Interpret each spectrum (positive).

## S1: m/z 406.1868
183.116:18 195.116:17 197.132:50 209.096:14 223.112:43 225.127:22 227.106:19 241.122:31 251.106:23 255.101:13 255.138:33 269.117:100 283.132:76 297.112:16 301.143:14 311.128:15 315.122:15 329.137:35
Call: Likely calcium adduct ion: CaC17H34O8+. (p = 0.86). RT 142 s.

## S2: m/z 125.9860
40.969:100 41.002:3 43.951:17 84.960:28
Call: Likely inorganic or metal-containing ion. This scan alone may not settle the call. (p = 0.66). RT 152 s.

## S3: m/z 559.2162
43.017:20[C2H3O+] 55.054:35[C4H7+] 83.049:100[C5H7O+] 121.102:8[C9H13+] 143.085:17[C11H11+] 146.073:9 147.080:29[C10H11O+] 159.080:10[C11H11O+] 161.096:37[C11H13O+] 171.080:16[C12H11O+] 173.096:6[C12H13O+] 185.097:6 187.111:15[C13H15O+] 189.090:26[C12H13O2+] 205.087:8[C12H13O3+] 213.091:35[C14H13O2+] 215.106:9[C14H15O2+] 233.080:11[C13H13O4+]
Call: Likely formula C27H36O11 ([M+Na]+, ion C27H36NaO11+). (p = 0.76). RT 143 s.

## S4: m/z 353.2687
43.054:27[C3H7+] 53.038:7[C4H5+] 55.053:18[C4H7+] 67.054:100[C5H7+] 69.069:7[C5H9+] 79.054:51[C6H7+] 81.069:96[C6H9+] 83.049:8[C5H7O+] 91.054:15[C7H7+] 93.070:60[C7H9+] 95.085:24[C7H11+] 97.065:6[C6H9O+] 105.069:28[C8H9+] 107.085:21[C8H11+] 109.101:27[C8H13+] 121.101:18[C9H13+] 131.085:29[C10H11+] 133.100:8[C10H13+]
Call: Likely the lipid MG 18:3 (C21H36O4, [M+H]+). (p = 0.76). RT 145 s.

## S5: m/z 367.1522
79.054:48[C6H7+] 79.103:3 115.054:50[C9H7+] 115.084:5 123.006:100[C4H4NaO3+] 169.180:26 197.179:13 289.003:9 295.165:71[C18H24NaO2+ loss of C2O3] 295.209:7 295.245:6
Call: Tentative composition C20H24NaO5+. This scan alone may not settle the call. (p = 0.81). RT 150 s.

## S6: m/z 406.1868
197.131:9[C15H17+] 225.127:12[C16H17O+ loss of C5H11NO6] 241.120:5[C16H17O2+ loss of C5H11NO5] 255.138:10[C17H19O2+ loss of C4H9NO5] 257.154:6[C17H21O2+ loss of C4H7NO5] 269.117:42[C17H17O3+ loss of C4H11NO4] 283.132:40[C18H19O3+ loss of C3H9NO4] 285.148:6[C18H21O3+ loss of C3H7NO4] 297.111:14[C18H17O4+ loss of C3H11NO3] 301.142:10[C18H21O4+ loss of C3H7NO3] 311.127:20[C19H19O4+ loss of C2H9NO3] 315.122:9[C18H19O5+ loss of C3H9NO2] 329.138:51[C19H21O5+ loss of C2H7NO2] 343.153:12[C20H23O5+ loss of CH5NO2] 357.134:100[C20H21O6+ loss of CH7NO] 361.164:25[C20H25O6+ loss of CH3NO] 389.159:28[C21H25O7+ loss of NH3] 406.186:44[C21H28NO7+ precursor]
Call: Tentative composition C21H28NO7+. (p = 0.63). RT 142 s.
Chance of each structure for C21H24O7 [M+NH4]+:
  29% Basiliolide B, C=CC1(C)CCC2C(C)(C(=O)OC)C3C=C4C=C(OC)OC(=O)C1C42OC3=O
  13% COC(=O)C1C2C3(CCC(OC(C)=O)C2(C)C(=O)O3)C2=CCC3CC21CC3=O
  58% none of these

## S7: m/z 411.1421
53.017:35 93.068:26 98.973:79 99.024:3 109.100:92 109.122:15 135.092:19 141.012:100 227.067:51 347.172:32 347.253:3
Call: Tentative composition C21H24NaO7+. This ion alone may not settle the call. Some main peaks are unassigned, so the spectrum may be mixed. RT 142 s.

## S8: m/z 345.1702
69.069:46[C5H9+] 105.068:47[C8H9+] 129.070:59[C10H9+] 131.086:77[C10H11+] 143.082:45 155.085:38[C12H11+ loss of C8H14O5] 156.091:96 157.099:83 165.069:44[C13H9+ loss of C7H16O5] 169.100:100[C13H13+ loss of C7H12O5] 171.117:42[C13H15+ loss of C7H10O5] 172.086:40 179.086:43[C14H11+ loss of C6H14O5] 182.109:72[C14H14+•] 196.125:68[C15H16+•] 197.096:48[C14H13O+ loss of C6H12O4] 197.132:81[C15H17+ loss of C5H8O5] 199.146:37[C15H19+ loss of C5H6O5]
Call: Likely formula C20H24O5 ([M+H]+, ion C20H25O5+). (p = 0.79). RT 154 s.

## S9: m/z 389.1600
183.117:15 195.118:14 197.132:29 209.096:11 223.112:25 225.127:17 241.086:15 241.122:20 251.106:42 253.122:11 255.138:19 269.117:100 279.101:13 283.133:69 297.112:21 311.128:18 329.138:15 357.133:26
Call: Likely calcium adduct ion: CaC18H27N3O4+. (p = 0.80). RT 141 s.

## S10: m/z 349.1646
43.017:18[C2H3O+] 43.053:4[C3H7+] 129.069:4[C10H9+] 143.084:9[C11H11+] 145.101:11[C11H13+] 155.085:49[C12H11+ loss of C7H14O6] 171.080:16[C12H11O+ loss of C7H14O5] 172.088:8 173.095:28[C12H13O+ loss of C7H12O5] 183.079:4 187.112:3 191.107:12[C12H15O2+ loss of C7H10O4] 197.095:8[C14H13O+ loss of C5H12O5] 201.091:100[C13H13O2+ loss of C6H12O4] 202.093:5 215.106:10[C14H15O2+ loss of C5H10O4] 233.116:6[C14H17O3+ loss of C5H8O3] 243.101:10[C15H15O3+ loss of C4H10O3]
Call: Tentative composition C19H25O6+. (p = 0.64). RT 156 s.

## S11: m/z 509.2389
43.054:10[C3H7+] 55.053:10[C4H7+] 83.049:100[C5H7O+] 125.059:32[C7H9O2+] 145.100:25[C11H13+] 171.080:13[C12H11O+] 173.096:62[C12H13O+] 187.111:11[C13H15O+] 215.108:20 217.124:10 233.117:28[C14H17O3+] 243.101:27[C15H15O3+] 261.110:51[C15H17O4+] 261.148:31[C16H21O3+] 279.122:48[C15H19O5+] 331.154:17[C19H23O5+ loss of C7H14O5] 349.164:15[C19H25O6+ loss of C7H12O4] 509.238:24[C26H37O10+ precursor]
Call: [M+H]+ of C26H36O10; best candidate, uncertain: Nortrilobolide, CC=C(C)C(=O)OC1CC2C(=C1C)C1OC(=O)C(C)(O)C1(O)C(OC(=O)CCC)CC2(C)OC(C)=O. (p = 0.54). RT 155 s.
Chance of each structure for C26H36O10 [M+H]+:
  54% Nortrilobolide, CC=C(C)C(=O)OC1CC2C(=C1C)C1OC(=O)C(C)(O)C1(O)C(OC(=O)CCC)CC2(C)OC(C)=O
  46% none of these

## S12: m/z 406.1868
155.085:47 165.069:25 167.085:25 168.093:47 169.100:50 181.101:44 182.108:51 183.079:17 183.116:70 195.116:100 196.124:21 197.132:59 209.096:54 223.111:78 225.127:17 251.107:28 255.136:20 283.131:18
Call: Likely calcium adduct ion: CaC17H34O8+. (p = 0.76). RT 142 s.

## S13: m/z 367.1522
43.018:40[C2H3O+] 55.052:17 83.047:38[C3H8NaO+] 147.078:65[C8H12NaO+] 153.093:22 197.129:20 198.974:22 239.891:21 261.112:22[C15H17O4+ loss of C5H7NaO] 272.937:35 279.173:69 293.216:32 295.165:100[C18H24NaO2+ loss of C2O3] 296.166:27 321.119:53 326.022:62 326.054:15 367.150:87[C20H24NaO5+ precursor]
Call: Tentative composition C20H24NaO5+. This scan alone may not settle the call. (p = 0.82). RT 155 s.

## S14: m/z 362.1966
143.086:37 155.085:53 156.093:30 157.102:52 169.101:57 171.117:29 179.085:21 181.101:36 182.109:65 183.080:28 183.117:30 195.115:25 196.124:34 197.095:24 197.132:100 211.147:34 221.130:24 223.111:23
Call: Likely calcium adduct ion: CaC16H34O6+. (p = 0.69). RT 151 s.

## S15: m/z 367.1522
55.054:5[C4H7+] 59.048:9[C3H7O+] 71.048:9[C4H7O+] 123.116:6[C9H15+] 131.069:4[C6H11O3+] 139.007:2 189.868:4 195.234:6 251.097:4 295.166:100[C18H24NaO2+ loss of C2O3] 296.168:7 308.138:6 317.016:8 323.162:76[C19H24NaO3+ loss of CO2] 323.228:3 323.401:2 367.149:29[C20H24NaO5+ precursor]
Call: Tentative composition C20H24NaO5+. (p = 0.53). RT 150 s.

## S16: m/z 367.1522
56.965:100 57.004:11 83.085:100[C6H11+] 105.069:79[C8H9+] 105.096:8 105.122:6 112.919:43 139.910:20 169.100:97 169.148:7 179.070:80[C10H11O3+ loss of C10H13NaO2] 179.109:8 179.134:5 197.130:30 213.022:60 213.060:5 213.093:5 243.140:55
Call: Tentative composition C20H24NaO5+. This scan alone may not settle the call. (p = 0.80). RT 152 s.

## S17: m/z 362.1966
55.052:25 131.071:20[C6H11O3+] 142.077:41[C11H10+•] 144.057:28[C10H8O+•] 155.084:100[C12H11+] 156.093:63[C12H12+•] 157.101:51[C12H13+] 169.100:58[C13H13+ loss of C7H15NO5] 171.117:80[C13H15+ loss of C7H13NO5] 182.111:21 183.115:21 196.124:31[C15H16+•] 197.132:42[C15H17+ loss of C5H11NO5] 199.145:24 209.095:23 211.148:55[C16H19+ loss of C4H9NO5] 214.135:27[C15H18O+•] 221.133:20[C17H17+ loss of C3H11NO5]
Call: Likely formula C20H24O5 ([M+NH4]+, ion C20H28NO5+). (p = 0.84). RT 155 s.
Chance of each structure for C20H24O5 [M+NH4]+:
  31% C=C1C(=O)OC2C=C(C)CCC=C(C=O)CC(OC(=O)C(C)=CC)C12
  14% 3-Dehydronobilin, C=C1C(=O)OC2C=C(C)C(=O)CC=C(C)CC(OC(=O)C(C)=CC)C12
  10% C=C(C)C(=O)OC1CC(C(C)=O)=CCCC(C)=CC2OC(=O)C(=C)C21
  45% none of these

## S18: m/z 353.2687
81.069:12[C6H9+] 85.064:7[C5H9O+] 95.085:17[C7H11+] 109.101:10[C8H13+] 121.100:11[C9H13+] 123.117:17[C9H15+] 131.086:9 145.101:11[C11H13+] 147.117:8[C11H15+] 159.116:9[C12H15+ loss of C9H22O4] 163.149:8[C12H19+ loss of C9H18O4] 173.132:14[C13H17+ loss of C8H20O4] 175.149:8 177.163:12[C13H21+ loss of C8H16O4] 243.211:31[C18H27+ loss of C3H10O4] 261.221:100[C18H29O+ loss of C3H8O3] 335.257:20[C21H35O3+ loss of H2O] 353.269:55[C21H37O4+ precursor]
Call: A weak lead: MG 18:3, C21H36O4, [M+H]+. (p = 0.51). RT 144 s.

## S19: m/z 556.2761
43.017:27[C2H3O+] 57.069:53[C4H9+] 83.047:29 85.064:66[C5H9O+] 143.085:30[C11H11+] 146.072:37[C10H10O+•] 147.080:100[C10H11O+] 161.096:58[C11H13O+] 162.066:24[C10H10O2+•] 171.080:50[C12H11O+] 185.097:20[C13H13O+] 189.089:19[C12H13O2+] 207.100:22[C12H15O3+] 213.090:55[C14H13O2+] 215.072:21[C16H9N+•] 215.105:20[C14H15O2+] 233.080:39[C13H13O4+] 251.091:26[C13H15O5+]
Call: Tentative composition C27H42NO11+. (p = 0.62). RT 150 s.

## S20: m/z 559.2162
43.017:22[C2H3O+] 55.054:54[C4H7+] 83.049:100[C5H7O+] 143.085:23[C11H11+] 146.072:16[C10H10O+•] 147.079:23[C10H11O+] 160.088:20[C11H12O+•] 161.096:56[C11H13O+] 171.080:10[C12H11O+] 187.110:10[C13H15O+] 188.082:13[C12H12O2+•] 189.090:49[C12H13O2+] 205.084:13 213.090:16[C14H13O2+] 231.100:21 233.080:23[C13H13O4+] 271.095:12 277.105:11
Call: Likely formula C27H36O11 ([M+Na]+, ion C27H36NaO11+). (p = 0.76). RT 143 s.

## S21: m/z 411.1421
85.102:80[C6H13+] 109.027:78[C4H6NaO2+] 129.069:74[C10H9+] 129.114:5 147.011:100 147.038:6 147.071:3 186.776:38 186.879:19 363.901:5
Call: Tentative composition C21H24NaO7+. This scan alone may not settle the call. (p = 0.79). RT 143 s.

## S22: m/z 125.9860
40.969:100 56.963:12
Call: Likely inorganic or metal-containing ion. This scan alone may not settle the call. (p = 0.61). RT 146 s.

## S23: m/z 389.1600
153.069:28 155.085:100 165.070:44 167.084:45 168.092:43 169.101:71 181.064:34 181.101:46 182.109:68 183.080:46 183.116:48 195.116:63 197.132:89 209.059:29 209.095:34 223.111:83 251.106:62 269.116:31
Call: Likely calcium adduct ion: CaC18H27N3O4+. (p = 0.66). RT 141 s.

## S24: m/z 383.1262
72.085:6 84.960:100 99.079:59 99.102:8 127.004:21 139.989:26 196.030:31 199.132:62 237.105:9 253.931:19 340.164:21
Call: Tentative composition C20H24KO5+. This ion alone may not settle the call. RT 154 s.

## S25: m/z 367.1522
91.055:6[C7H7+] 111.081:6[C7H11O+] 209.053:2 239.068:5[C13H12NaO3+ loss of C7H12O2] 242.091:6 255.102:5[C16H15O3+ loss of C4H9NaO2] 279.173:9 295.167:100 295.251:2 296.170:8 297.972:2 323.162:82[C19H24NaO3+ loss of CO2] 324.164:5 367.151:30[C20H24NaO5+ precursor]
Call: Tentative composition C20H24NaO5+. (p = 0.53). RT 152 s.

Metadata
Species: Thapsia garganica
Preparation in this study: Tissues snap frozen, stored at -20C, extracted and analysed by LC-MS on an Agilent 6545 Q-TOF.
Dataset: Thapsia Chemical Defense
